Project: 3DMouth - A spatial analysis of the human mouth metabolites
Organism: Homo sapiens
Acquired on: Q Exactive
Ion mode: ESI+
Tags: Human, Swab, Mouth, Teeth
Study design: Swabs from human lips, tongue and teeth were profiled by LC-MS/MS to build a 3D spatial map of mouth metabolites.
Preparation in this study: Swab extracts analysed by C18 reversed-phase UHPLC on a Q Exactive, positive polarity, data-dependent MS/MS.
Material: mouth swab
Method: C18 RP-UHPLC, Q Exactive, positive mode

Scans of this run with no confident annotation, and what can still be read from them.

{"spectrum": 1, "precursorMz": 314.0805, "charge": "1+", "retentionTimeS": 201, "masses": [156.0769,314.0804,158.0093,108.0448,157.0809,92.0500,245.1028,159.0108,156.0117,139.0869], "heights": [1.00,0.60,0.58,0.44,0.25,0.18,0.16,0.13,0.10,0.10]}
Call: Low-mass fragments fit 92.0500 C6H6N+.

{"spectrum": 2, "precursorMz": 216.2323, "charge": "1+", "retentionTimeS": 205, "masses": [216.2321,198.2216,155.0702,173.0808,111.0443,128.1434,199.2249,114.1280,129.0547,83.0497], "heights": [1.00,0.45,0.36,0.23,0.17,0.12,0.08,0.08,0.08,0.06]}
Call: Losses from the precursor: H2O to 198.2216. Low-mass fragments fit 128.1434 C8H18N+, 114.1280 C7H16N+.

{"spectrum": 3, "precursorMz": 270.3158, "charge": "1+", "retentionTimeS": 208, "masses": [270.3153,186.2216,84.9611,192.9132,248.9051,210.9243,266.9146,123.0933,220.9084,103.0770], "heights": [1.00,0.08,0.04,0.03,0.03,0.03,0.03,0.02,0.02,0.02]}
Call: Ion formula probably C18H40N+. A better scan would help confirm this.

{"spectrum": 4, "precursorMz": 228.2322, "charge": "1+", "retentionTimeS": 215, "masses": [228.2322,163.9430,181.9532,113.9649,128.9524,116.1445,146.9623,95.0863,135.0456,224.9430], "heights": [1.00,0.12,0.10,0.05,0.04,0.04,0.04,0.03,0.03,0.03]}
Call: Ion formula probably C14H30NO+. A better scan would help confirm this.

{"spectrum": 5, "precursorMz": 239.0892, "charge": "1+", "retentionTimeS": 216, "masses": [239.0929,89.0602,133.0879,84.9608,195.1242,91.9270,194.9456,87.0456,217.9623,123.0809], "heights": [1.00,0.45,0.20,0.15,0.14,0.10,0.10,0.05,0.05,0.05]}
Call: Low-mass fragments fit 89.0602 C4H9O2+, 87.0456 C4H7O2+.

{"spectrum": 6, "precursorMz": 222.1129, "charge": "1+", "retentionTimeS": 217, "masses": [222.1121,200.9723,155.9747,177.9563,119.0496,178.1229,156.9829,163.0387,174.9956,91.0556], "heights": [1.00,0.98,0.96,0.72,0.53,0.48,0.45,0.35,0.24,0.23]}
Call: The ion is C12H16NO3+. Some main peaks are unassigned, so the spectrum may be mixed.

{"spectrum": 7, "precursorMz": 433.2074, "charge": "1+", "retentionTimeS": 217, "masses": [155.0703,433.2067,173.0809,111.0443,217.1069,156.0736,389.1805,83.0497,129.0548,127.0755], "heights": [1.00,0.30,0.21,0.15,0.14,0.11,0.08,0.07,0.05,0.05], "ann": ["C8H11O3+","C20H33O10+ (precursor)","C8H13O4+","C6H7O2+","C10H17O5+","","C18H29O9+","C5H7O+","C6H9O3+","C7H11O2+"]}
Call: [M+H]+ of C20H32O10; best candidate, uncertain: 1,4,7,14,17,20-hexaoxacyclohexacosane-8,13,21,26-tetrone, O=C1CCCCC(=O)OCCOCCOC(=O)CCCCC(=O)OCCOCCO1. Likely class: Carboxylic acids and derivatives. Confidence 0.67.
Ranked candidates for C20H32O10 [M+H]+: 1,4,7,14,17,20-hexaoxacyclohexacosane-8,13,21,26-tetrone, O=C1CCCCC(=O)OCCOCCOC(=O)CCCCC(=O)OCCOCCO1 (67%); none of these (33%)

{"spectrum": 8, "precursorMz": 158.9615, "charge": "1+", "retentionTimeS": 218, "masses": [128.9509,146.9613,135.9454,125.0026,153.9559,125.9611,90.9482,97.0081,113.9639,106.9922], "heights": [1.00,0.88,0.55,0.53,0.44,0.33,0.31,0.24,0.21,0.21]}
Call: Likely inorganic or metal-containing ion. Confidence 0.80.

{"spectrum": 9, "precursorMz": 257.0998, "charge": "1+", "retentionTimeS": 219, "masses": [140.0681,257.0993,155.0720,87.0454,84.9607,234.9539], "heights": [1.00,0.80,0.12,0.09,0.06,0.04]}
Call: The ion is C10H18NaO6+. This ion alone may not settle the call.

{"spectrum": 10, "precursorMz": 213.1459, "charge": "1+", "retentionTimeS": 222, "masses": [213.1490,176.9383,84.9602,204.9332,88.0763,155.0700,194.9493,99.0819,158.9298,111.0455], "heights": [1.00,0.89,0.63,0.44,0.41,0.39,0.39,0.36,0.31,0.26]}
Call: No annotation.

{"spectrum": 11, "precursorMz": 450.2341, "charge": "1+", "retentionTimeS": 223, "masses": [155.0702,433.2067,434.2100,173.0809,217.1070,111.0444,389.1799,156.0758,83.0498], "heights": [1.00,0.84,0.26,0.23,0.19,0.11,0.11,0.11,0.07], "ann": ["C8H11O3+","C20H33O10+","","C8H13O4+","C10H17O5+","C6H7O2+","C18H29O9+","","C5H7O+"]}
Call: Likely 1,4,7,14,17,20-hexaoxacyclohexacosane-8,13,21,26-tetrone, O=C1CCCCC(=O)OCCOCCOC(=O)CCCCC(=O)OCCOCCO1 (C20H32O10, [M+NH4]+). Likely class: Carboxylic acids and derivatives. Confidence 0.74.
Ranked candidates for C20H32O10 [M+NH4]+: 1,4,7,14,17,20-hexaoxacyclohexacosane-8,13,21,26-tetrone, O=C1CCCCC(=O)OCCOCCOC(=O)CCCCC(=O)OCCOCCO1 (74%); none of these (26%)

{"spectrum": 12, "precursorMz": 336.0958, "charge": "1+", "retentionTimeS": 224, "masses": [336.0961,199.0508,161.0699,87.0450,256.9707], "heights": [1.00,0.27,0.07,0.07,0.06], "ann": ["C16H15N3NaO4+ (precursor)","C11H7N2O2+","C7H10N2NaO+","C4H7O2+",""]}
Call: Ion C16H15N3NaO4+, likely [M+Na]+ of C16H15N3O4; structure open. A better scan would help confirm this. Confidence 0.87.

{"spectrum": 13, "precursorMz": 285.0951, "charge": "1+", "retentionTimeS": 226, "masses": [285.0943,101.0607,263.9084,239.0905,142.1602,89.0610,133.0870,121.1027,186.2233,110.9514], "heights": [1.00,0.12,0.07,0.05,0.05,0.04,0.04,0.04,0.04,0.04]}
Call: The ion is C11H18NaO7+. This ion alone may not settle the call.

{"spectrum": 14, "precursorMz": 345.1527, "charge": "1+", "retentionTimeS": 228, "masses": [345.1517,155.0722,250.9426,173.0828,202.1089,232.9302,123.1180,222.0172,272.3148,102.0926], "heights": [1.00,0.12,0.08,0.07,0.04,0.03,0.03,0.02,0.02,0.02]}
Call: The ion is C14H26NaO8+. This ion alone may not settle the call.

{"spectrum": 15, "precursorMz": 274.2379, "charge": "1+", "retentionTimeS": 228, "masses": [210.2215,274.2375,228.2320,211.2250,128.1436,256.2267,229.2350,232.9284], "heights": [1.00,0.79,0.25,0.19,0.07,0.07,0.05,0.05], "ann": ["C14H28N+","C15H32NO3+ (precursor)","C14H30NO+","","C8H18N+","C15H30NO2+","",""]}
Call: Ion C15H32NO3+, likely [M+H]+ of C15H31NO3; structure open. A better scan would help confirm this. Confidence 0.70.
